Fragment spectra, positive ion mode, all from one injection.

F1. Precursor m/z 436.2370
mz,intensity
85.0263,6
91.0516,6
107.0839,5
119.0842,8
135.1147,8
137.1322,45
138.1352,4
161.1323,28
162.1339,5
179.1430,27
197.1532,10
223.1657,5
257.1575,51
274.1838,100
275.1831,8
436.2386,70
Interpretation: Losses from the precursor: C6H10O5 to 274.1838. Fragments with one fitting formula: 161.1323 C12H17+, 137.1322 C10H17+. Retention time: 327 s.

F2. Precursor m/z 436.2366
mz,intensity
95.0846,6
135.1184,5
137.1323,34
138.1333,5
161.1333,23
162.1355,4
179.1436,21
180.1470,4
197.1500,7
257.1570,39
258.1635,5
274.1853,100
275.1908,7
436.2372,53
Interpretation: Losses from the precursor: C6H10O5 to 274.1853. Fragments with one fitting formula: 161.1333 C12H17+, 137.1323 C10H17+. Retention time: 328 s.

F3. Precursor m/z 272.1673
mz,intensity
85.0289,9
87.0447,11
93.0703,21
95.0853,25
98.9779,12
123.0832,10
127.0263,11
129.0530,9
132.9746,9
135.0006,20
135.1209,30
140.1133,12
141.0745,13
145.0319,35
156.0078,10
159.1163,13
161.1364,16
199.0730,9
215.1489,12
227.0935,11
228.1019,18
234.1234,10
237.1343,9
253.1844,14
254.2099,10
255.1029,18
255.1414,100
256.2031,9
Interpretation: Formula candidates: C14H26NO2S+ (51% of fragment height). Top candidate: [M+H]+ of C14H25NO2S. If C14H26NO2S+: fragments: 255.1414 C14H23O2S+, 161.1364 C9H21S+, 159.1163 C12H15+, 145.0319 C6H9O2S+, 95.0853 C7H11+, 93.0703 C7H9+. Losses from the precursor: NH3 to 255.1414. Retention time: 329 s.

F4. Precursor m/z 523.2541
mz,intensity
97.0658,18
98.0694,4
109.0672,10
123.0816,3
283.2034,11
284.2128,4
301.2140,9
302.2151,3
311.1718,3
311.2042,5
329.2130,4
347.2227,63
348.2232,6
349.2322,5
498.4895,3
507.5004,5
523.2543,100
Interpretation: Fragments: 347.2227 C21H31O4+, 283.2034 C20H27O+, 97.0658 C6H9O+. Tentative composition C27H39O10+. (p = 0.54). Retention time: 332 s.
Candidates for C27H38O10 [M+H]+, with the chance of each: CC12CCC(=O)C=C1CCC1C2CCC2(C)C1CCC2(O)C(=O)COC1OC(C(=O)O)C(O)C(O)C1O (20%); CC12CCC(O)CC1=CCC1C2C(=O)CC2(C)C(C(=O)COC3OC(C(=O)O)C(O)C(O)C3O)CCC12 (16%); CC12CCC3C(CC(=O)C4CC(=O)CCC43C)C1CCC2C(=O)COC1OC(C(=O)O)C(O)C(O)C1O (7%); none of these (57%)

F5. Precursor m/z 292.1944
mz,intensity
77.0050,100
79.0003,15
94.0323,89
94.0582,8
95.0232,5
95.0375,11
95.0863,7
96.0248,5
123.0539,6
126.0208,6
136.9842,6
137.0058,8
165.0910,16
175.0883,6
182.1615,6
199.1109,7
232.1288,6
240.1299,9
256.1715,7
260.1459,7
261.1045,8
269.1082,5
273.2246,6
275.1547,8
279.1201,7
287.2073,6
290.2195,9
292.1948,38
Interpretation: Formula candidates: C14H30NO3S+ (55% of fragment height). Retention time: 334 s.

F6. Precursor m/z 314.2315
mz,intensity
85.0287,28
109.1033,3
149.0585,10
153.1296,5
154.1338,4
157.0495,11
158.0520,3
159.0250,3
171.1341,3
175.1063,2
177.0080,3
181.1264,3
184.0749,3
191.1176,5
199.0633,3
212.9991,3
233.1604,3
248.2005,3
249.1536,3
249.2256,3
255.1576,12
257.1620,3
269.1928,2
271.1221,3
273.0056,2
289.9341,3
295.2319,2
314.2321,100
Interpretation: Tentative composition C17H32NO4+. A better scan would help confirm this. (p = 0.80). Retention time: 334 s.

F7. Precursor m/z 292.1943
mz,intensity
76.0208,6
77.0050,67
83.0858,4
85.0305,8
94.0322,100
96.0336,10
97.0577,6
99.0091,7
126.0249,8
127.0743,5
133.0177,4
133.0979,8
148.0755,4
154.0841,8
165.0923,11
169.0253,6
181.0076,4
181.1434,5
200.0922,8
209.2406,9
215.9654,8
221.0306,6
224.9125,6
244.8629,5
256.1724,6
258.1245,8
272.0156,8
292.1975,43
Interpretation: Formula candidates: C14H30NO3S+ (34% of fragment height). Retention time: 334 s.

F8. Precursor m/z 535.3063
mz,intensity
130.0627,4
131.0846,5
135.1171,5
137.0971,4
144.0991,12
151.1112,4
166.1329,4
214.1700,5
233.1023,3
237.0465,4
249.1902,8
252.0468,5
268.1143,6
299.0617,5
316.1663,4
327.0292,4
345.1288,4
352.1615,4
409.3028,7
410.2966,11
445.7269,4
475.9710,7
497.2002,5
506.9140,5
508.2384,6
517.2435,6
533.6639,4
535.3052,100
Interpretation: Fragments with one fitting formula: 137.0971 C9H13O+, 135.1171 C10H15+. Retention time: 335 s.

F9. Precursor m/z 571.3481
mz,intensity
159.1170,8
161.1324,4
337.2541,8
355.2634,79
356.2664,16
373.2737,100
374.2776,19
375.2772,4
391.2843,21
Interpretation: Main product ions: 391.2843 C24H39O4+, 373.2737 C24H37O3+, 159.1170 C12H15+. Tentatively CC(CCC(=O)O)C1CCC2C3C(O)CC4CC(OC5OC(CO)C(O)C(O)C5O)CCC4(C)C3CC(O)C12C or a related isomer (C30H50O10, [M+H]+). Class: Steroids and steroid derivatives. (p = 0.52). Retention time: 335 s.
Candidates for C30H50O10 [M+H]+, with the chance of each: CC(CCC(=O)O)C1CCC2C3C(O)CC4CC(OC5OC(CO)C(O)C(O)C5O)CCC4(C)C3CC(O)C12C (42%); CC(CCC(=O)O)C1CCC2C3C(O)C(O)C4CC(OC5OC(CO)C(O)C(O)C5O)CCC4(C)C3CCC12C (5%); CC(CCC(=O)O)C1CCC2C3C(O)CC4CC(O)CCC4(C)C3CC(OC3OC(CO)C(O)C(O)C3O)C12C (in silico) (3%); none of these (50%)

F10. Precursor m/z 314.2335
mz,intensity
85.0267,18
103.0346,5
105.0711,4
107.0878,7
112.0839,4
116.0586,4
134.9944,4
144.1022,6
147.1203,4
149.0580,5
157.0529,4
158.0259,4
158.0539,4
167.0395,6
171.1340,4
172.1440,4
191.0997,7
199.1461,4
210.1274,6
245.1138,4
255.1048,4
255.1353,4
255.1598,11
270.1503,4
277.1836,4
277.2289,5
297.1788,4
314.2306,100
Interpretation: Fragment formulas: 255.1598 C14H23O4+, 144.1022 C7H14NO2+, 105.0711 C8H9+. Tentative composition C17H32NO4+. Retention time: 336 s.

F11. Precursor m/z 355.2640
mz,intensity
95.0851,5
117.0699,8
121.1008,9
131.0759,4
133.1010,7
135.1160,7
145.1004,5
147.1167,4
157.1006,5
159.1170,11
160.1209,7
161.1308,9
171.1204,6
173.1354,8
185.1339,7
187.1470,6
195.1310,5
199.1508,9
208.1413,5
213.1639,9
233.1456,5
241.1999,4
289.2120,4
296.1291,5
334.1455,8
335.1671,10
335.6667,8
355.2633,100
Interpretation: Fragment formulas: 213.1639 C16H21+, 159.1170 C12H15+, 135.1160 C10H15+, 133.1010 C10H13+, 121.1008 C9H13+, 117.0699 C9H9+. Composition C24H35O2+; not identified further. Possibly formed in the source. Retention time: 336 s.

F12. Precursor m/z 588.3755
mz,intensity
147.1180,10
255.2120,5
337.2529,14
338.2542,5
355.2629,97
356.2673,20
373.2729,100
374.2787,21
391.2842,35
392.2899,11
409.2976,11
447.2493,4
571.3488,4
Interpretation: Assigned ions: 571.3488 C30H51O10+, 391.2842 C24H39O4+, 255.2120 C19H27+, 147.1180 C11H15+. Ion C30H54NO10+, likely [M+NH4]+ of C30H50O10; structure open. Some main peaks are unassigned, so the spectrum may be mixed. Retention time: 337 s.

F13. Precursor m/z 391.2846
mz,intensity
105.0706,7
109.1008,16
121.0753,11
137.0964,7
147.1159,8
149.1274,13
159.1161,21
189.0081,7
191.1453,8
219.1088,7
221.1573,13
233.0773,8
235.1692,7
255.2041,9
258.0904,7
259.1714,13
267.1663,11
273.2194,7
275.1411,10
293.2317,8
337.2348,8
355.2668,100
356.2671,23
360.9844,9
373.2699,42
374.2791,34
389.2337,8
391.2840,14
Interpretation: Composition C24H39O4+; not identified further. A better scan would help confirm this. Retention time: 338 s.

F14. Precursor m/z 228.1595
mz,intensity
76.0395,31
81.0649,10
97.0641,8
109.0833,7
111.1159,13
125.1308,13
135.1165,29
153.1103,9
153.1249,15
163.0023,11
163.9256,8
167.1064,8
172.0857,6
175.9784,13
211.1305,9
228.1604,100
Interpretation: Peaks explained: 135.1165 C10H15+, 111.1159 C8H15+, 76.0395 C2H6NO2+. Ion C12H22NO3+, likely [M+H]+ of C12H21NO3; structure open. Retention time: 341 s.

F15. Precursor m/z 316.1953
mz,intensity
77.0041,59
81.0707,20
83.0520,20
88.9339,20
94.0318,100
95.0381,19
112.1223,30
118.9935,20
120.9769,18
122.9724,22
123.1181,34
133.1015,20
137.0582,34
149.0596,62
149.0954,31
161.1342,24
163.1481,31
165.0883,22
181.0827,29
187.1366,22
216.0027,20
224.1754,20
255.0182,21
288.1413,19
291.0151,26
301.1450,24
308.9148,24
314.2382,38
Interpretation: Fragments with one fitting formula: 163.1481 C12H19+, 123.1181 C9H15+, 81.0707 C6H9+. Retention time: 341 s.

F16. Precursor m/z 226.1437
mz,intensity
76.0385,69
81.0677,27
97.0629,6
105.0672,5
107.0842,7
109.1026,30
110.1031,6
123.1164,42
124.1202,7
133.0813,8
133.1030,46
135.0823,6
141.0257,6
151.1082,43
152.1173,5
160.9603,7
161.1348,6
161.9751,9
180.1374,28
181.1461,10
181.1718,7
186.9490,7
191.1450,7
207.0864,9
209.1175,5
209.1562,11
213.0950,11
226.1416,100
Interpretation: Losses from the precursor: CH2O2 to 180.1374. Fragments with one fitting formula: 76.0385 C2H6NO2+. Retention time: 342 s.

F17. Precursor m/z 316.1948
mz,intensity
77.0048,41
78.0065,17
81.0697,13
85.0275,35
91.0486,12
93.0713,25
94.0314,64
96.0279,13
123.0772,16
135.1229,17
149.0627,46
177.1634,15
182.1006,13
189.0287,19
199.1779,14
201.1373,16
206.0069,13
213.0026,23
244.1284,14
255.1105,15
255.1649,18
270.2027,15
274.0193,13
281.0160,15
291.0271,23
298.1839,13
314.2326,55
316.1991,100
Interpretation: Losses from the precursor: H2O to 298.1839. Fragments with one fitting formula: 81.0697 C6H9+. Retention time: 342 s.

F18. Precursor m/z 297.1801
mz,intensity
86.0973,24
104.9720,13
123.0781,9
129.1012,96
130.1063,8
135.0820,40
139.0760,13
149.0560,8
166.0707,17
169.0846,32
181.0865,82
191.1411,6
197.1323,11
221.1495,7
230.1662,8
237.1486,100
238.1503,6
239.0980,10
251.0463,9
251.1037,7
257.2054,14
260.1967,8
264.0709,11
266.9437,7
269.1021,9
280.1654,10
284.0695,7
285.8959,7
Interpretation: Assigned ions: 237.1486 C14H21O3+, 181.0865 C10H13O3+, 129.1012 C6H13N2O+. Tentative composition C15H25N2O4+. (p = 0.54). Retention time: 342 s.

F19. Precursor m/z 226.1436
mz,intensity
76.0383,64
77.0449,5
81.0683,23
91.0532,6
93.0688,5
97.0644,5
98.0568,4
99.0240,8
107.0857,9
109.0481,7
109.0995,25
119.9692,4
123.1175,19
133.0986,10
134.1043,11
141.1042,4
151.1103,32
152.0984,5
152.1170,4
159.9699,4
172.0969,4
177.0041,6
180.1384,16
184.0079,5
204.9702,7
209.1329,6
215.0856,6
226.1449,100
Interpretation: Fragments: 180.1384 C11H18NO+, 123.1175 C9H15+, 76.0383 C2H6NO2+. Ion C12H20NO3+, likely [M+H]+ of C12H19NO3; structure open. Class: Carboxylic acids and derivatives. (p = 0.81). Retention time: 344 s.

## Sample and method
Organism or sample type: Mus musculus
Acquired on: Bruker impact HD (Q-TOF)
Preparation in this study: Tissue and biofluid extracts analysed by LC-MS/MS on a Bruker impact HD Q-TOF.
Material: urine
Treatment: poly(I:C) (maternal immune stimulation)
Time: embryonic day 17.5
Study: Maternal and fetal metabolites during MIA (mouse) E17.5
Tags: Microbiome, pregnancy, fetomaternal
